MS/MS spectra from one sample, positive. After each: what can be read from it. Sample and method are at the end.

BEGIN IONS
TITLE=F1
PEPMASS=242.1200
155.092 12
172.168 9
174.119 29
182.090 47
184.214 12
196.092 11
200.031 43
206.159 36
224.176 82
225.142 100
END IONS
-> Best ion formula, uncertain: C12H20NO2S+. A better scan would help confirm this. Much of the strong signal is not assigned to this ion. Retention 13.6 min.

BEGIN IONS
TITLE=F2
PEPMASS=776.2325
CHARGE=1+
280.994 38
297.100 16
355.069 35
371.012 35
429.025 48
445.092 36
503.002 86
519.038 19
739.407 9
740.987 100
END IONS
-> Reads as siloxane background ion. A better scan would help confirm this. (p = 0.93). Retention 13.8 min.

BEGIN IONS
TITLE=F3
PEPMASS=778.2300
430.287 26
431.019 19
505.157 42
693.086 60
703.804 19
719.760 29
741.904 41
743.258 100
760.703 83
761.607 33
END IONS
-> Reads as siloxane background ion. A better scan would help confirm this. (p = 0.93). Retention 14.0 min.

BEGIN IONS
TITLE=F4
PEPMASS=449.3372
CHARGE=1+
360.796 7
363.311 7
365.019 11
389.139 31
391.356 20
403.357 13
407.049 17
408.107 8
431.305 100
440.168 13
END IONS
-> Best ion formula, uncertain: C26H45N2O4+. A better scan would help confirm this. Retention 14.0 min.

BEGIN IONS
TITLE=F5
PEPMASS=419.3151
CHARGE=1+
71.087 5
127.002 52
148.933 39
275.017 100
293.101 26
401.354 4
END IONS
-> Best ion formula, uncertain: C26H43O4+. Much of the strong signal is not assigned to this ion. Retention 14.0 min.

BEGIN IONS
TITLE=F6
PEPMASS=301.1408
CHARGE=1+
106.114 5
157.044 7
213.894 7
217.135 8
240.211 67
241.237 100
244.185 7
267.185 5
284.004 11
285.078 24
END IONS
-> Composition C16H22NaO4+; not identified further. This ion alone may not settle the call. Much of the strong signal is not assigned to this ion. Retention 14.1 min.

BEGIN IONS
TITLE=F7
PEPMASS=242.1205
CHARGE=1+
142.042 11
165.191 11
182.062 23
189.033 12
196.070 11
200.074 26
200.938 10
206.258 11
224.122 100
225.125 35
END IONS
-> Best ion formula, uncertain: C12H20NO2S+. A better scan would help confirm this. Much of the strong signal is not assigned to this ion. Retention 14.5 min.

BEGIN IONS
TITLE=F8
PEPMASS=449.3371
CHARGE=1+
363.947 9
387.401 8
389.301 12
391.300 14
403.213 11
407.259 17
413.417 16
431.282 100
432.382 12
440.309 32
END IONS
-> Best ion formula, uncertain: C26H45N2O4+. A better scan would help confirm this. Much of the strong signal is not assigned to this ion. Retention 15.1 min.

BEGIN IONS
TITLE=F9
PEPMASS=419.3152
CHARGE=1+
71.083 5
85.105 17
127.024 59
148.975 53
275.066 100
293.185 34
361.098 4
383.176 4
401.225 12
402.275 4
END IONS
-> Best ion formula, uncertain: C26H43O4+. A better scan would help confirm this. Much of the strong signal is not assigned to this ion. Retention 15.2 min.

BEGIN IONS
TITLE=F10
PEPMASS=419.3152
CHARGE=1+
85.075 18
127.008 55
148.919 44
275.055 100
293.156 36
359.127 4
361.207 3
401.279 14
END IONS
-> Best ion formula, uncertain: C26H43O4+. A better scan would help confirm this. Much of the strong signal is not assigned to this ion. Retention 15.6 min.

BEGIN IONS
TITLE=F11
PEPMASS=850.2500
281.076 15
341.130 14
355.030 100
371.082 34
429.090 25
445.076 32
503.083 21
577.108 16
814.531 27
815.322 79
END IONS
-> Reads as siloxane background ion. A better scan would help confirm this. (p = 0.93). Retention 15.8 min.

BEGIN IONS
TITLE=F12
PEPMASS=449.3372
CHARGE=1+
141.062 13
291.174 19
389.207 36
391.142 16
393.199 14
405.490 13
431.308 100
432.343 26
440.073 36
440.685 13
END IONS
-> Best ion formula, uncertain: C26H45N2O4+. A better scan would help confirm this. Much of the strong signal is not assigned to this ion. Retention 15.9 min.

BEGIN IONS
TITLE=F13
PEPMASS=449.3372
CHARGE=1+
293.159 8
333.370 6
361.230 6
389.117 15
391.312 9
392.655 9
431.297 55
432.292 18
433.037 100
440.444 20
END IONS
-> Best ion formula, uncertain: C26H45N2O4+. A better scan would help confirm this. Much of the strong signal is not assigned to this ion. Retention 16.3 min.

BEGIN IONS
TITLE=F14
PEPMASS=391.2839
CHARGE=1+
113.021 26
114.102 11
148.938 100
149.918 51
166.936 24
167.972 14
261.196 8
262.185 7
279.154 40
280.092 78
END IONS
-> Best ion formula, uncertain: C24H39O4+. A better scan would help confirm this. Much of the strong signal is not assigned to this ion. Retention 16.4 min.

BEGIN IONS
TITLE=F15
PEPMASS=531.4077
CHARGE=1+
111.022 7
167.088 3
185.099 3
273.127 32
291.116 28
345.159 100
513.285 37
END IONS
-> Best ion formula, uncertain: C30H59O5S+. A better scan would help confirm this. Much of the strong signal is not assigned to this ion. Retention 16.6 min.

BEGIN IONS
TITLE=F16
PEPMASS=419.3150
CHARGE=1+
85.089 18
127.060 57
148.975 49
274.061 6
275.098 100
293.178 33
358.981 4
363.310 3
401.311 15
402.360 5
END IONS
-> Best ion formula, uncertain: C26H43O4+. A better scan would help confirm this. Much of the strong signal is not assigned to this ion. Retention 16.7 min.

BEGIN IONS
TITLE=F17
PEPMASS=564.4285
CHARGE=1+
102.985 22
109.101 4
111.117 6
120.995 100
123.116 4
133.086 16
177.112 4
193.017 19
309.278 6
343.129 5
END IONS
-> C30H62NO6S+; most likely C30H58O6S as [M+NH4]+. No structure assigned. (p = 0.80). Retention 16.9 min.
Fragment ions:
- 102.985: C3H3O2S+
- 111.117: C8H15+
- 120.995: C3H5O3S+
- 193.017: C6H9O5S+
- 309.278: C20H37O2+
Ranked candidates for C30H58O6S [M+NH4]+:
- Propanoic acid, 3,3'-sulfonylbis-, didodecyl ester, CCCCCCCCCCCCOC(=O)CCS(=O)(=O)CCC(=O)OCCCCCCCCCCCC (46%)
- none of these (54%)

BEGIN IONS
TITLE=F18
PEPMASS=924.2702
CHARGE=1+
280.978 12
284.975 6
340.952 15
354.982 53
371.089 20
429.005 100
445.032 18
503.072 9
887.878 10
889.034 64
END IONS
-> Reads as siloxane background ion. A better scan would help confirm this. (p = 0.93). Retention 17.5 min.

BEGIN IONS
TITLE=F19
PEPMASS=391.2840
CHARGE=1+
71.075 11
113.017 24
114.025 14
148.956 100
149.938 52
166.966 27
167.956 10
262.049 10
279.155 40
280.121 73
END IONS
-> Composition C24H39O4+; not identified further. A better scan would help confirm this. Much of the strong signal is not assigned to this ion. Retention 17.8 min.

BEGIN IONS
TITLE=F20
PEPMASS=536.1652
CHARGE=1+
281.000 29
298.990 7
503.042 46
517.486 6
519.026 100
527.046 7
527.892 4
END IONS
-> Reads as siloxane background ion. A better scan would help confirm this. (p = 0.93). Retention 18.7 min.

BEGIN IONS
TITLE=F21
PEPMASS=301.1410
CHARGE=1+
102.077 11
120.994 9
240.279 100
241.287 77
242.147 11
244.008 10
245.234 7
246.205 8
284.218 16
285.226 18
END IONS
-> Composition C16H22NaO4+; not identified further. This ion alone may not settle the call. Much of the strong signal is not assigned to this ion. Retention 19.3 min.

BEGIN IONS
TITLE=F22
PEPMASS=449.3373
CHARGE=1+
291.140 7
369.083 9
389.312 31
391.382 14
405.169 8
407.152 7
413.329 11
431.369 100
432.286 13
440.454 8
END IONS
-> Best ion formula, uncertain: C26H45N2O4+. A better scan would help confirm this. Much of the strong signal is not assigned to this ion. Retention 19.8 min.

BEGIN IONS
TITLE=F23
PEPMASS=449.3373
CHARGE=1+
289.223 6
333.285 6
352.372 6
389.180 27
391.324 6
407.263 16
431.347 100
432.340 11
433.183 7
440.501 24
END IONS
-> Best ion formula, uncertain: C26H45N2O4+. A better scan would help confirm this. Much of the strong signal is not assigned to this ion. Retention 20.2 min.

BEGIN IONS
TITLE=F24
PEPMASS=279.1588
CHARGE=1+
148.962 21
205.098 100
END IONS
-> Composition C16H23O4+; not identified further. A better scan would help confirm this. Much of the strong signal is not assigned to this ion. Retention 21.1 min.

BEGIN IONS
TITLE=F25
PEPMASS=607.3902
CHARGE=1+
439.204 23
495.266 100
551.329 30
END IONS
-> C38H56O4P+; most likely C38H55O4P as [M+H]+. No structure assigned. Class: Organic phosphoric acids and derivatives. (p = 0.88). Retention 21.2 min.
Fragment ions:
- 439.204: C26H32O4P+
- 495.266: C30H40O4P+
- 551.329: C34H48O4P+ (C4H8 lost)
Ranked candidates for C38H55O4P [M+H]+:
- CC(C)(C)c1ccc(OP(=O)(Oc2ccc(C(C)(C)C)cc2C(C)(C)C)Oc2ccc(C(C)(C)C)cc2C(C)(C)C)cc1 (in silico) (16%)
- (2-tert-butylphenyl) bis(2,4-ditert-butylphenyl) phosphate, CC(C)(C)c1ccc(OP(=O)(Oc2ccccc2C(C)(C)C)Oc2ccc(C(C)(C)C)cc2C(C)(C)C)c(C(C)(C)C)c1 (4%)
- none of these (80%)

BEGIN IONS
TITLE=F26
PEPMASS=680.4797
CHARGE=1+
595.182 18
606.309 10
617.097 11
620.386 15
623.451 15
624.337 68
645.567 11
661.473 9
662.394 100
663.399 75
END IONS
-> Best ion formula, uncertain: C42H67NO4P+. This ion alone may not settle the call. Much of the strong signal is not assigned to this ion. Retention 21.2 min.

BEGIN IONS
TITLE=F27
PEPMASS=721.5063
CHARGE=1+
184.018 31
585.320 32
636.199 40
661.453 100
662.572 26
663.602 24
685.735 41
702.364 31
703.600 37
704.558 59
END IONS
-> Best ion formula, uncertain: C38H73O12+. A better scan would help confirm this. Much of the strong signal is not assigned to this ion. Retention 21.4 min.

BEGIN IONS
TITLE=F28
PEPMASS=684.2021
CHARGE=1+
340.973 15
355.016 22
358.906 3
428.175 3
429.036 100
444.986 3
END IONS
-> Reads as siloxane background ion. A better scan would help confirm this. (p = 0.93). Retention 21.6 min.

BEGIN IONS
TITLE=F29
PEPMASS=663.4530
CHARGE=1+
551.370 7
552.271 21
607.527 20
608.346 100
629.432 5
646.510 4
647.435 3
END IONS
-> Composition C42H64O4P+; not identified further. A better scan would help confirm this. Much of the strong signal is not assigned to this ion. Retention 21.6 min.

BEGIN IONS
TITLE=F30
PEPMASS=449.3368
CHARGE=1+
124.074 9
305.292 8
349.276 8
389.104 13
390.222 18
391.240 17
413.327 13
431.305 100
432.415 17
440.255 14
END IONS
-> Best ion formula, uncertain: C26H45N2O4+. A better scan would help confirm this. (p = 0.75). Retention 22.2 min.
Fragment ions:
- 431.305: C26H41NO4+•

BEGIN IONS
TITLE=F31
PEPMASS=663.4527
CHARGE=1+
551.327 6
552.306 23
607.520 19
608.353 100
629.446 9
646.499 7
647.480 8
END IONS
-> Composition C42H64O4P+; not identified further. A better scan would help confirm this. Much of the strong signal is not assigned to this ion. Retention 22.3 min.

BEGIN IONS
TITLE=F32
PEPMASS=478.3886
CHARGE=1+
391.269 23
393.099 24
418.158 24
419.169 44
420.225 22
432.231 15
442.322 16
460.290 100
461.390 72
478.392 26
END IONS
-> Best ion formula, uncertain: C29H52NO4+. Much of the strong signal is not assigned to this ion. Retention 22.5 min.

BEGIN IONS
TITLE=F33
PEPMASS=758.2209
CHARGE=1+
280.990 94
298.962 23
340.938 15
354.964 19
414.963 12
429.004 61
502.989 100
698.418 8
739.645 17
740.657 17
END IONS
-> Reads as siloxane background ion. A better scan would help confirm this. (p = 0.93). Retention 22.8 min.

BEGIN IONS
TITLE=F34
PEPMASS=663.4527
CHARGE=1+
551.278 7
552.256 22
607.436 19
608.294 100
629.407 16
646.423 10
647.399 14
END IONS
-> Composition C42H64O4P+; not identified further. A better scan would help confirm this. Much of the strong signal is not assigned to this ion. Retention 22.8 min.

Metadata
Mass spectrometer: LTQ Velos ETD
Method: LC-MS/MS lipidomics positive mode
Run type: blank
Title: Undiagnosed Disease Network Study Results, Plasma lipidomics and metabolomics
